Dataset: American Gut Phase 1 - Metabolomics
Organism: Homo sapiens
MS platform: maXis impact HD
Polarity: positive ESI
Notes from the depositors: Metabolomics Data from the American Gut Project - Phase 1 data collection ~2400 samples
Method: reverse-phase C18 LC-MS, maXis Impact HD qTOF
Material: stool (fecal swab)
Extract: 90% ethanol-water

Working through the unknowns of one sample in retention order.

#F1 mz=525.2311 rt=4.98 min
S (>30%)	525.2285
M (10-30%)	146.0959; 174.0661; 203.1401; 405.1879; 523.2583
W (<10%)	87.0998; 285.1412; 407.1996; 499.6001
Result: Best ion formula, uncertain: C24H38NaO11+. A better scan would help confirm this.

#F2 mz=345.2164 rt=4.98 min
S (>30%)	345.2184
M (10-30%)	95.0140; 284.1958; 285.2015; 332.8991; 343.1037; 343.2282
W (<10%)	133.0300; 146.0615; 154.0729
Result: The ion is C20H29N2O3+. A better scan would help confirm this.

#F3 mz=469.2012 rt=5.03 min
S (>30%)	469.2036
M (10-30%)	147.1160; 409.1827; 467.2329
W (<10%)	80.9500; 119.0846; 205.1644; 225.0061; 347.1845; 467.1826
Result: Best ion formula, uncertain: C21H34NaO10+. A better scan would help confirm this.

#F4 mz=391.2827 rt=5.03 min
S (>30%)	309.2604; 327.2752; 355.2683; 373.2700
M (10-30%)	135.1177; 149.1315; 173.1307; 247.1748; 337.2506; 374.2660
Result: The ion is C24H39O4+.

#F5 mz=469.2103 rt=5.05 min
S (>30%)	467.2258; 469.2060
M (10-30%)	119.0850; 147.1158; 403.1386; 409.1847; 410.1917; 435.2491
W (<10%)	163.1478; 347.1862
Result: Small ions: 163.1478 C12H19+, 147.1158 C11H15+, 119.0850 C9H11+. Formula: undetermined. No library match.

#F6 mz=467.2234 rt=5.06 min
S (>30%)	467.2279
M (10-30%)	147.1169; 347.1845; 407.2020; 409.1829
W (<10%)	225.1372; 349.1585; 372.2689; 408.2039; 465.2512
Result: Mass differences fit C2H4O2 to 407.2020. Small ions: 147.1169 C11H15+. Formula: undetermined. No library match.

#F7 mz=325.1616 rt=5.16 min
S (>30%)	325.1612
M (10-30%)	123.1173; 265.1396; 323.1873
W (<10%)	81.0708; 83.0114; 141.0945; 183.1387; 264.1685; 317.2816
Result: Best ion formula, uncertain: C15H26NaO6+. A better scan would help confirm this.

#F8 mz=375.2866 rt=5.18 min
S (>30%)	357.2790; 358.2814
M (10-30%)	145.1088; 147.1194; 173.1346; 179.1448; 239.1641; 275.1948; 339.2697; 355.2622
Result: The ion is C24H39O3+. A better scan would help confirm this.

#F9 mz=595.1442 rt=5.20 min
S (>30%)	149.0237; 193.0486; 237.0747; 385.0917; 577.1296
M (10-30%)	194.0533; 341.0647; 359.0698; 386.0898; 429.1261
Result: Tentatively O=C(O)c1ccc(C(=O)OCCOC(=O)c2ccc(C(=O)OCCOC(=O)c3ccc(C(=O)OCCO)cc3)cc2)cc1 (C30H26O13, [M+H]+). Estimated probability 0.58.
Chance of each structure for C30H26O13 [M+H]+: O=C(O)c1ccc(C(=O)OCCOC(=O)c2ccc(C(=O)OCCOC(=O)c3ccc(C(=O)OCCO)cc3)cc2)cc1, p=58% | other, p=42%
Peaks: m/z 577.1296 C30H25O12+ (loss of H2O) | m/z 385.0917 C20H17O8+ | m/z 341.0647 C18H13O7+ | m/z 237.0747 C12H13O5+ | m/z 193.0486 C10H9O4+ | m/z 149.0237 C8H5O3+

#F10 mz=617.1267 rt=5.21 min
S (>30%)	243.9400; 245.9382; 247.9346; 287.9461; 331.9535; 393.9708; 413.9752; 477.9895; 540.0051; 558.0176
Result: The ion is C30H26NaO13+. This ion alone may not settle the call. Some main peaks are unassigned, so the spectrum may be mixed.

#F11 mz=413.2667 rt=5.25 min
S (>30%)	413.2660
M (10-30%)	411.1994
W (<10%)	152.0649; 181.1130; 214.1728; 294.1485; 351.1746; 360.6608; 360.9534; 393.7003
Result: Best ion formula, uncertain: C24H38NaO4+. A better scan would help confirm this.

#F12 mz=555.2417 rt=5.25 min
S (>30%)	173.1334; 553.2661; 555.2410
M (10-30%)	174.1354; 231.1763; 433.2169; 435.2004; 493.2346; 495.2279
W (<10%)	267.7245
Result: Best ion formula, uncertain: C25H40NaO12+. A better scan would help confirm this.

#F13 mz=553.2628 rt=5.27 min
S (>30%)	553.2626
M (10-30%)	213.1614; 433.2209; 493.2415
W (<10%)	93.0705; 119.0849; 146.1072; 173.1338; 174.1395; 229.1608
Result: Best ion formula, uncertain: C26H42NaO11+.

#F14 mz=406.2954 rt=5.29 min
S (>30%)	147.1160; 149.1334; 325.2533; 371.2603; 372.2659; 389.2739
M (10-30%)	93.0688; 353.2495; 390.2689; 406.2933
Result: The ion is C24H40NO4+. A better scan would help confirm this.

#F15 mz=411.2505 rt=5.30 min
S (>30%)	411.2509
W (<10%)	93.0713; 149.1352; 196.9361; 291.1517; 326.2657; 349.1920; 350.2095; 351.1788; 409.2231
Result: Best ion formula, uncertain: C24H36NaO4+. A better scan would help confirm this.

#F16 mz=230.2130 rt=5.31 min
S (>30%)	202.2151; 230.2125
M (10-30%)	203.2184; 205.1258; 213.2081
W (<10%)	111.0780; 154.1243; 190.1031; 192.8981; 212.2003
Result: Ion C13H28NO2+, likely [M+H]+ of C13H27NO2; structure open. A better scan would help confirm this. Estimated probability 0.84.
Peaks: m/z 230.2125 precursor | m/z 212.2003 C13H26NO+ (loss of H2O) | m/z 202.2151 C12H28NO+ (loss of CO)

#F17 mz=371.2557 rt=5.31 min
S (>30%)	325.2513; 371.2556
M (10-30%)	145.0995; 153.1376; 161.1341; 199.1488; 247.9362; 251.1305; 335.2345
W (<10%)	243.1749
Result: The ion is C24H35O3+. A better scan would help confirm this.

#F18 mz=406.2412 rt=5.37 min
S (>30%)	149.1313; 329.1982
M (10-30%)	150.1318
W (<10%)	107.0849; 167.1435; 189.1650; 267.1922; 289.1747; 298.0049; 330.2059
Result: Best ion formula, uncertain: C19H36NO8+. A better scan would help confirm this. Estimated probability 0.79.
Peaks: m/z 167.1435 C11H19O+ | m/z 149.1313 C11H17+ | m/z 107.0849 C8H11+

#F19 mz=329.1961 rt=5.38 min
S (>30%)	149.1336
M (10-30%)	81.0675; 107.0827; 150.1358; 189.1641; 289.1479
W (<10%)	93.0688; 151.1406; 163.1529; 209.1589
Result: Best ion formula, uncertain: C17H29O6+. A better scan would help confirm this.

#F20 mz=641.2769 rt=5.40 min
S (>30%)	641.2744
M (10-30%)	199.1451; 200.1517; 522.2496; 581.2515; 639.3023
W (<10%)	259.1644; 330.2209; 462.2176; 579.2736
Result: Best ion formula, uncertain: C29H46NaO14+. A better scan would help confirm this.

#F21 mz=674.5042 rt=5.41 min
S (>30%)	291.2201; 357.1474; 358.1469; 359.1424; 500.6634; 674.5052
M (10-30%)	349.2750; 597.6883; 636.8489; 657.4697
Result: Best ion formula, uncertain: C33H72NO12+. A better scan would help confirm this.

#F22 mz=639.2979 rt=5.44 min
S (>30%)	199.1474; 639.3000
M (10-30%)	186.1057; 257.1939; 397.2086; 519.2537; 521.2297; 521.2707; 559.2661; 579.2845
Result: Best ion formula, uncertain: C30H48NaO13+. A better scan would help confirm this.

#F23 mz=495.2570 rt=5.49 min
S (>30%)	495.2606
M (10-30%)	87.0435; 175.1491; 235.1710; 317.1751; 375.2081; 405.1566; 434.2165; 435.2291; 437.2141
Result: Small ions: 87.0435 C4H7O2+. Formula: undetermined. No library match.

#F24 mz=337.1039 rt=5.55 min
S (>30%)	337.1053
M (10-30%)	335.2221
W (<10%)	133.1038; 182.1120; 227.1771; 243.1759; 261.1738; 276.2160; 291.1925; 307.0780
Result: Best ion formula, uncertain: C18H18NaO5+. A better scan would help confirm this.

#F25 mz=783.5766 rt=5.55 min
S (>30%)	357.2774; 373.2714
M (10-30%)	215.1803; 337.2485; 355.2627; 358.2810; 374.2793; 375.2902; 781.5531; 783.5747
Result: Ion C48H79O8+, likely [M+H]+ of C48H78O8; structure open. Class: Steroids and steroid derivatives. Estimated probability 0.78.
Chance of each structure for C48H78O8 [M+H]+: CC(CCC(=O)OC1CCC2(C)C(C1)CC(O)C1C2CC(O)C2(C)C(C(C)CCC(=O)O)CCC12)C1CCC2C3CCC4CC(O)CCC4(C)C3CC(O)C12C, p=22% | CC(CCC(=O)O)C1CCC2C3C(O)CC4CC(OC(=O)CCC(C)C5CCC6C7C(O)CC8CC(O)CCC8(C)C7CC(O)C56C)CCC4(C)C3CCC12C, p=11% | CC(CCC(=O)OC1CCC2(C)C(C1)CC(O)C1C2CC(O)C2(C)C(C(C)CCC(=O)O)CCC12)C1CCC2C3C(O)CC4CC(O)CCC4(C)C3CCC12C, p=4% | other, p=63%
Peaks: m/z 783.5747 precursor | m/z 375.2902 C24H39O3+ | m/z 374.2793 C24H38O3+• | m/z 373.2714 C24H37O3+ | m/z 357.2774 C24H37O2+ | m/z 355.2627 C24H35O2+ | m/z 215.1803 C16H23+

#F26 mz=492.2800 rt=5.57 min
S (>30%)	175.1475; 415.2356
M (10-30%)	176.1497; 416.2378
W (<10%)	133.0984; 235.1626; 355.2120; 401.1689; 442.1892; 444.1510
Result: Ion C23H42NO10+, likely [M+NH4]+ of C23H38O10; structure open. A better scan would help confirm this. Estimated probability 0.87.
Peaks: m/z 355.2120 C19H31O6+ | m/z 175.1475 C13H19+

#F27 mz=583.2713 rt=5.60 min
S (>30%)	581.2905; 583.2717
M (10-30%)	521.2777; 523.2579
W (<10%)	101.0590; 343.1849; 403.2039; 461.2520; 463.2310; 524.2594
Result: Best ion formula, uncertain: C27H44NaO12+. A better scan would help confirm this.

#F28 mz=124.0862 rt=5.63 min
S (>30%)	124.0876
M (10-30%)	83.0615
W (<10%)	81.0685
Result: The ion is C6H10N3+. A better scan would help confirm this.

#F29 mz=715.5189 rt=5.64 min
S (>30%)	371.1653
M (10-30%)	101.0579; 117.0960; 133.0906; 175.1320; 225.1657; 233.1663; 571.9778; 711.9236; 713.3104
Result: The ion is C36H75O13+. A better scan would help confirm this.

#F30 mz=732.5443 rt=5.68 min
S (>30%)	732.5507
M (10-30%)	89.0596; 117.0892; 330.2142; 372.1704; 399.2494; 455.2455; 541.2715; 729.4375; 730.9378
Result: Best ion formula, uncertain: C36H78NO13+. A better scan would help confirm this.

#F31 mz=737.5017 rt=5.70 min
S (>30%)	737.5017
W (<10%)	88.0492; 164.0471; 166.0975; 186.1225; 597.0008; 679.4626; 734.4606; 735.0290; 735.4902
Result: Best ion formula, uncertain: C36H74NaO13+. This ion alone may not settle the call.

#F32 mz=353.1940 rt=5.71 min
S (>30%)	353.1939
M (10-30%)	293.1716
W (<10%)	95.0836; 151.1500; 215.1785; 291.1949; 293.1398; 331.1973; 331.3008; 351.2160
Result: Best ion formula, uncertain: C17H30NaO6+.

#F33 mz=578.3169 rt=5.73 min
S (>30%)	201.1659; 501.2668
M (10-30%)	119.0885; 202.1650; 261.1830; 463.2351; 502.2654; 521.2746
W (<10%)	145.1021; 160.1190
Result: Best ion formula, uncertain: C27H48NO12+. A better scan would help confirm this. Some main peaks are unassigned, so the spectrum may be mixed.

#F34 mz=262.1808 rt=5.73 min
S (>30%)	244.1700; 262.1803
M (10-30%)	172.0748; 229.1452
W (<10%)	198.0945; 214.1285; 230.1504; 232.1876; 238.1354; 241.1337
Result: Best ion formula, uncertain: C16H24NO2+. Estimated probability 0.89.
Chance of each structure for C16H23NO2 [M+H]+: Acrifoline, CC1CC23C4=CCCN2CCCC3C(O)CC4C1=O, p=17% | CC1CC23C4=C(CC(O)C2CCCN3CCC4)C1=O, p=8% | CC1CC2CC(=O)C3CCCN4CC(O)C=C2C34C1, p=4% | other, p=71%
Peaks: m/z 262.1803 precursor | m/z 244.1700 C16H22NO+ (loss of H2O) | m/z 229.1452 C15H19NO+•
